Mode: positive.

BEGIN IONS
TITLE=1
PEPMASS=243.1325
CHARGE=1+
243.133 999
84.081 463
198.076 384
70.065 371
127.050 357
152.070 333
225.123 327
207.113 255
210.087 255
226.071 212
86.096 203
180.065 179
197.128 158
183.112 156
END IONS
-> Ion C11H19N2O4+, likely [M+H]+ of C11H18N2O4; structure open. RT = 0.6 min.
Peaks:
- 70.065: C4H8N+
- 84.081: C5H10N+
- 86.096: C5H12N+
- 127.050: C5H7N2O2+
- 152.070: C8H10NO2+ loss of C3H9NO2
- 180.065: C9H10NO3+ loss of C2H9NO
- 183.112: C9H15N2O2+ loss of C2H4O2
- 197.128: C10H17N2O2+ loss of CH2O2
- 198.076: C9H12NO4+ loss of C2H7N
- 207.113: C11H15N2O2+ loss of 2 H2O
- 210.087: C11H14O4+•
- 225.123: C11H17N2O3+ loss of H2O
- 243.133: precursor

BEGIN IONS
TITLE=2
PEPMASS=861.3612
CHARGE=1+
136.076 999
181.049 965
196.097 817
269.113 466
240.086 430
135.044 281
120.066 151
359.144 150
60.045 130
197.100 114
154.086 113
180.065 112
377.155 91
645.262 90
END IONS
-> By mass alone: 120.066 C4H10NO3+, 60.045 C2H6NO+. RT = 0.6 min

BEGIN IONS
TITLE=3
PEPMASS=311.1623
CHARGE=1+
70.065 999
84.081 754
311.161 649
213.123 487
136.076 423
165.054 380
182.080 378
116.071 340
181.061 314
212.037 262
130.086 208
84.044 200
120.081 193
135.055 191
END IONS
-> By mass alone: 120.081 C8H10N+, 116.071 C5H10NO2+, 84.081 C5H10N+, 84.044 C4H6NO+, 70.065 C4H8N+. Commonly read as 120.081 (phenylalanine immonium), 84.081 (lysine or pipecolate immonium), 84.044 (glutamate or glutamine fragment), though other structures fit. RT = 0.6 min

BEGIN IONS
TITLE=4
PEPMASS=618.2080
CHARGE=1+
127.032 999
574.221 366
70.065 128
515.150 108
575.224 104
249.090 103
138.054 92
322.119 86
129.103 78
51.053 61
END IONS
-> Mass differences fit CO2 to 574.221. By mass alone: 129.103 C6H13N2O+, 70.065 C4H8N+. RT = 0.6 min

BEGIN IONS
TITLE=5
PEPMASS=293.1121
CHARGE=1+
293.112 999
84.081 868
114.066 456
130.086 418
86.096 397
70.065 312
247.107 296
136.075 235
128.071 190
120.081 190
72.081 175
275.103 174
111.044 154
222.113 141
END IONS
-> Mass differences fit H2O to 275.103, CH2O2 to 247.107. By mass alone: 120.081 C8H10N+, 86.096 C5H12N+, 84.081 C5H10N+, 72.081 C4H10N+, 70.065 C4H8N+. Commonly read as 120.081 (phenylalanine immonium), 86.096 (leucine or isoleucine immonium), 84.081 (lysine or pipecolate immonium), though other structures fit. RT = 0.7 min

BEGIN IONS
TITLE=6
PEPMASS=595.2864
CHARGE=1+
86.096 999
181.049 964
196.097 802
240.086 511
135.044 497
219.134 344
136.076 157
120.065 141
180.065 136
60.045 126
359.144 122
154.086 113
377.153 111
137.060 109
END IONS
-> By mass alone: 120.065 C4H10NO3+, 86.096 C5H12N+, 60.045 C2H6NO+. Commonly read as 86.096 (leucine or isoleucine immonium), though other structures fit. RT = 0.7 min

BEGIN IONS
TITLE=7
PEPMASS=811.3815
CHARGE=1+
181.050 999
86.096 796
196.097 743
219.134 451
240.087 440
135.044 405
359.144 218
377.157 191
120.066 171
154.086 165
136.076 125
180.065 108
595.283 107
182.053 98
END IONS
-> By mass alone: 120.066 C4H10NO3+, 86.096 C5H12N+. Commonly read as 86.096 (leucine or isoleucine immonium), though other structures fit. RT = 0.7 min

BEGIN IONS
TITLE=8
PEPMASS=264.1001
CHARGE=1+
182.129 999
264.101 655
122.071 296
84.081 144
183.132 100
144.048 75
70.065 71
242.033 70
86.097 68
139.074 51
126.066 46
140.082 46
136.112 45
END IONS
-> By mass alone: 86.097 C5H12N+, 84.081 C5H10N+, 70.065 C4H8N+. RT = 0.7 min

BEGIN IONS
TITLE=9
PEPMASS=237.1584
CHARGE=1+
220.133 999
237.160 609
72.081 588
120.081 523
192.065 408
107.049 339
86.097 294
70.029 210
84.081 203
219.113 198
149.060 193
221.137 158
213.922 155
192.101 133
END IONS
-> [M+H]+ of C13H20N2O2; best candidate, uncertain: N-(4-aminobutyl)-3-(4-hydroxyphenyl)propanimidic acid, NCCCCNC(=O)CCc1ccc(O)cc1. RT = 0.8 min.
Peaks:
- 70.029: C3H4NO+
- 72.081: C4H10N+
- 84.081: C5H10N+
- 86.097: C5H12N+
- 107.049: C7H7O+
- 120.081: C8H10N+
- 149.060: C9H9O2+ loss of C4H12N2
- 192.101: C11H14NO2+ loss of C2H7N
- 220.133: C13H18NO2+ loss of NH3
- 237.160: precursor
Possible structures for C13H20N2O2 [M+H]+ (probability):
- N-(4-aminobutyl)-3-(4-hydroxyphenyl)propanimidic acid, NCCCCNC(=O)CCc1ccc(O)cc1 (0.59)
- N-(4-aminobutyl)-3-(2-hydroxyphenyl)propanamide, NCCCCNC(=O)CCc1ccccc1O (0.05)
- other (0.36)

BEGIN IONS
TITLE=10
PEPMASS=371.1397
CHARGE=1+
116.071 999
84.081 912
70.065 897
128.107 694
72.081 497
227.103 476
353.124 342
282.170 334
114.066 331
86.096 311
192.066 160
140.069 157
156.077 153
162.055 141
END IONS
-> By mass alone: 116.071 C5H10NO2+, 86.096 C5H12N+, 84.081 C5H10N+, 72.081 C4H10N+, 70.065 C4H8N+. Commonly read as 86.096 (leucine or isoleucine immonium), 84.081 (lysine or pipecolate immonium), 70.065 (proline immonium), though other structures fit. RT = 0.8 min

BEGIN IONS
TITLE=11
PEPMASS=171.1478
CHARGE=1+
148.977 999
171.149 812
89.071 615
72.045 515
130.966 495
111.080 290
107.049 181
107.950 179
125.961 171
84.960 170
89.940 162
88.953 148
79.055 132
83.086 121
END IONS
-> Ion C9H19N2O+, likely [M+H]+ of C9H18N2O; structure open. RT = 0.8 min

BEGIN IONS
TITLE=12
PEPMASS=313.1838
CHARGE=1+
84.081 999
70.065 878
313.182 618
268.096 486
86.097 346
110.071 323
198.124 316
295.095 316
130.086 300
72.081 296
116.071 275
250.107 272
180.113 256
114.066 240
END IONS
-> By mass alone: 116.071 C5H10NO2+, 86.097 C5H12N+, 84.081 C5H10N+, 72.081 C4H10N+, 70.065 C4H8N+. Commonly read as 86.097 (leucine or isoleucine immonium), 84.081 (lysine or pipecolate immonium), 70.065 (proline immonium), though other structures fit. RT = 0.8 min

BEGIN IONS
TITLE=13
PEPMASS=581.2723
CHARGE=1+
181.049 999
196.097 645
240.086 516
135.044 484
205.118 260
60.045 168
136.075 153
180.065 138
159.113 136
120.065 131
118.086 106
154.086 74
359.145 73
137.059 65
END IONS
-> By mass alone: 120.065 C4H10NO3+, 118.086 C5H12NO2+, 60.045 C2H6NO+. RT = 0.9 min

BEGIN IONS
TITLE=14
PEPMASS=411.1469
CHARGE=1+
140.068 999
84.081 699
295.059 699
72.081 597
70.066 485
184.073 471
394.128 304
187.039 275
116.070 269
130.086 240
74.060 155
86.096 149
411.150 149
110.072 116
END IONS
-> By mass alone: 116.070 C5H10NO2+, 86.096 C5H12N+, 84.081 C5H10N+, 74.060 C3H8NO+, 72.081 C4H10N+, 70.066 C4H8N+. Commonly read as 84.081 (lysine or pipecolate immonium), 70.066 (proline immonium), though other structures fit. RT = 1.0 min

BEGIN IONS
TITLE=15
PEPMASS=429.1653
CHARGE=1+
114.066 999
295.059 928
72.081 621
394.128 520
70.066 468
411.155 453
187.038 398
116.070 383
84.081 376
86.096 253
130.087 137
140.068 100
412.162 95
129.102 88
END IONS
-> Mass differences fit H2O to 411.155, H2O + NH3 to 394.128. By mass alone: 116.070 C5H10NO2+, 86.096 C5H12N+, 84.081 C5H10N+, 72.081 C4H10N+, 70.066 C4H8N+. Commonly read as 84.081 (lysine or pipecolate immonium), 70.066 (proline immonium), though other structures fit. RT = 1.0 min

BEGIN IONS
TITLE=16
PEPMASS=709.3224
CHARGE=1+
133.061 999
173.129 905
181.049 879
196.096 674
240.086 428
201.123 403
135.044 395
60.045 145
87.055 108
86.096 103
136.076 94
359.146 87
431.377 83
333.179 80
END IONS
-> By mass alone: 136.076 C8H10NO+, 87.055 C3H7N2O+, 86.096 C5H12N+, 60.045 C2H6NO+. RT = 1.0 min

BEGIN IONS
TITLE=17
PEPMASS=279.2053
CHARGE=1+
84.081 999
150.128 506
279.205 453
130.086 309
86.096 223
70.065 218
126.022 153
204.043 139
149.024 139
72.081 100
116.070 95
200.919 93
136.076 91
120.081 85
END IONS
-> Ranked ion formulas (unconfirmed): C16H27N2O2+ (score 0.13, explains 74%). By mass alone: 150.128 C10H16N+, 120.081 C8H10N+, 116.070 C5H10NO2+, 86.096 C5H12N+, 84.081 C5H10N+, 72.081 C4H10N+, 70.065 C4H8N+. Commonly read as 86.096 (leucine or isoleucine immonium), 84.081 (lysine or pipecolate immonium), 70.065 (proline immonium), though other structures fit. RT = 1.1 min

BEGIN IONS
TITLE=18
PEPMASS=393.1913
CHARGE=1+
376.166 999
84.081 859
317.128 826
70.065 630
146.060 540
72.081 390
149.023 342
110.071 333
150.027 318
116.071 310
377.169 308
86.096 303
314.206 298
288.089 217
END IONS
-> Tentative composition C22H25N4O3+. RT = 1.5 min.
Peaks:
- 70.065: C4H8N+
- 72.081: C4H10N+
- 84.081: C5H10N+
- 86.096: C5H12N+
- 110.071: C5H8N3+
- 116.071: C5H10NO2+
- 146.060: C9H8NO+
- 149.023: C8H5O3+
- 288.089: C18H12N2O2+•
- 317.128: C20H17N2O2+ loss of C2H8N2O
- 376.166: C22H22N3O3+ loss of NH3
Possible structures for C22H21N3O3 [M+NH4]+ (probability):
- COc1ccc2[nH]c(C=C3C(=O)Nc4ccccc43)c(CCNC(C)=O)c2c1 (in silico) (0.17)
- other (0.83)

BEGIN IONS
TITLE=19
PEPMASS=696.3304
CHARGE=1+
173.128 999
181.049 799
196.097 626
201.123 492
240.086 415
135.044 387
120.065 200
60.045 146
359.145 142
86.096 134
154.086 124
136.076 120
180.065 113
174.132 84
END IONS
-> By mass alone: 120.065 C4H10NO3+, 86.096 C5H12N+, 60.045 C2H6NO+. RT = 1.5 min

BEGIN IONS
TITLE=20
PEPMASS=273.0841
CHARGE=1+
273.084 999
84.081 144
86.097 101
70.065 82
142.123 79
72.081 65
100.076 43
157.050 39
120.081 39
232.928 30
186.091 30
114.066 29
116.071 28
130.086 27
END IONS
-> By mass alone: 120.081 C8H10N+, 116.071 C5H10NO2+, 86.097 C5H12N+, 84.081 C5H10N+, 72.081 C4H10N+, 70.065 C4H8N+. Commonly read as 120.081 (phenylalanine immonium), 86.097 (leucine or isoleucine immonium), 84.081 (lysine or pipecolate immonium), though other structures fit. RT = 1.5 min

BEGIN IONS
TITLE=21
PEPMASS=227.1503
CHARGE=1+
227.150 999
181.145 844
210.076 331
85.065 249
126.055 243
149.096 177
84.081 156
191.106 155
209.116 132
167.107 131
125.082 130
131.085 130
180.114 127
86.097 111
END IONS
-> Tentative composition C10H19N4O2+. RT = 1.5 min.
Peaks:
- 84.081: C5H10N+
- 85.065: C5H9O+
- 86.097: C5H12N+
- 125.082: C5H9N4+
- 126.055: C6H8NO2+
- 180.114: C9H14N3O+ loss of CH5NO
- 181.145: C9H17N4+ loss of CH2O2
- 191.106: C10H13N3O+•
- 209.116: C10H15N3O2+•
- 227.150: precursor

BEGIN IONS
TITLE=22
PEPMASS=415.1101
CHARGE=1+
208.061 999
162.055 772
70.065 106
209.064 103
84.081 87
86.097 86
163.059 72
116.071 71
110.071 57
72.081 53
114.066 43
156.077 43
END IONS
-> Tentative composition C20H19N2O8+. RT = 1.6 min.
Peaks:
- 70.065: C4H8N+
- 72.081: C4H10N+
- 84.081: C5H10N+
- 116.071: C5H10NO2+
- 162.055: C9H8NO2+
- 208.061: C10H10NO4+

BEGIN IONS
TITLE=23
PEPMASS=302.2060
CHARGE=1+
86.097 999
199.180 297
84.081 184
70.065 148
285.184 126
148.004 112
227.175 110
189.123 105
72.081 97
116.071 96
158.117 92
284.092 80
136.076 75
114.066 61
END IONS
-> Ion C14H28N3O4+, likely [M+H]+ of C14H27N3O4; structure open. RT = 1.6 min.
Peaks:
- 70.065: C4H8N+
- 72.081: C4H10N+
- 84.081: C5H10N+
- 86.097: C5H12N+
- 114.066: C4H8N3O+
- 116.071: C5H10NO2+
- 136.076: C8H10NO+
- 158.117: C8H16NO2+
- 189.123: C8H17N2O3+
- 199.180: C11H23N2O+
- 227.175: C12H23N2O2+ loss of C2H5NO2

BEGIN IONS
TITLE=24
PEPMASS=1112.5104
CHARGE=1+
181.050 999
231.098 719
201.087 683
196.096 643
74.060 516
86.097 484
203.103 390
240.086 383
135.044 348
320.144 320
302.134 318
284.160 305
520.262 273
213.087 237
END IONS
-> By mass alone: 86.097 C5H12N+, 74.060 C3H8NO+. Commonly read as 86.097 (leucine or isoleucine immonium), though other structures fit. RT = 1.7 min

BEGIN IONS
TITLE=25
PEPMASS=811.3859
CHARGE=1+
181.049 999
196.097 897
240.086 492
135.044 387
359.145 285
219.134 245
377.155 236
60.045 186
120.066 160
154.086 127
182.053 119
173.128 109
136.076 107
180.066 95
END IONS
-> By mass alone: 120.066 C4H10NO3+, 60.045 C2H6NO+. RT = 1.7 min

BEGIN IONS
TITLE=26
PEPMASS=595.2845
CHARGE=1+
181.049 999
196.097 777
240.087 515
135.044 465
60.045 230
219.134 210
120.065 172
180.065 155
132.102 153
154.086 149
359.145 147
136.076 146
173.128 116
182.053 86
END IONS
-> By mass alone: 120.065 C4H10NO3+, 60.045 C2H6NO+. RT = 1.7 min

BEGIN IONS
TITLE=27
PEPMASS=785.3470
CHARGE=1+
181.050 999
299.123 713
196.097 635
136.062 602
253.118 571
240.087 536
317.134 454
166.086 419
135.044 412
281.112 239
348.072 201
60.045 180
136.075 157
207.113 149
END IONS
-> By mass alone: 60.045 C2H6NO+. RT = 1.7 min

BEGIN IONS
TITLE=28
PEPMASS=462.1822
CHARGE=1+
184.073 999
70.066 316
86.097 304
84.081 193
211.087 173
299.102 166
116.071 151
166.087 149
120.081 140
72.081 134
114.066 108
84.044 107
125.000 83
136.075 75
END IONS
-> By mass alone: 120.081 C8H10N+, 116.071 C5H10NO2+, 86.097 C5H12N+, 84.081 C5H10N+, 84.044 C4H6NO+, 72.081 C4H10N+, 70.066 C4H8N+. Commonly read as 84.081 (lysine or pipecolate immonium), 70.066 (proline immonium), though other structures fit. RT = 1.8 min

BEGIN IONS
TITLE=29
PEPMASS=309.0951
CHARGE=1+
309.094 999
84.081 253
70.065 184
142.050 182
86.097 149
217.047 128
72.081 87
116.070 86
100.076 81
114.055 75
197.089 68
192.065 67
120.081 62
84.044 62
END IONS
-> By mass alone: 142.050 C6H8NO3+, 120.081 C8H10N+, 116.070 C5H10NO2+, 114.055 C5H8NO2+, 86.097 C5H12N+, 84.081 C5H10N+, 84.044 C4H6NO+, 72.081 C4H10N+, 70.065 C4H8N+. Commonly read as 120.081 (phenylalanine immonium), 86.097 (leucine or isoleucine immonium), 84.081 (lysine or pipecolate immonium), though other structures fit. RT = 1.9 min

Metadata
Organism or sample type: Mus musculus
MS platform: Q Exactive
Study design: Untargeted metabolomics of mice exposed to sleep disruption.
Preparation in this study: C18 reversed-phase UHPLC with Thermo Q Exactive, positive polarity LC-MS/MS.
Sample: method: C18 reversed-phase UHPLC, positive mode, Q Exactive; strain: C57BL/6N; treatment: sleep disruption (group not specified)
Data set: ONR MouseStudy
MassIVE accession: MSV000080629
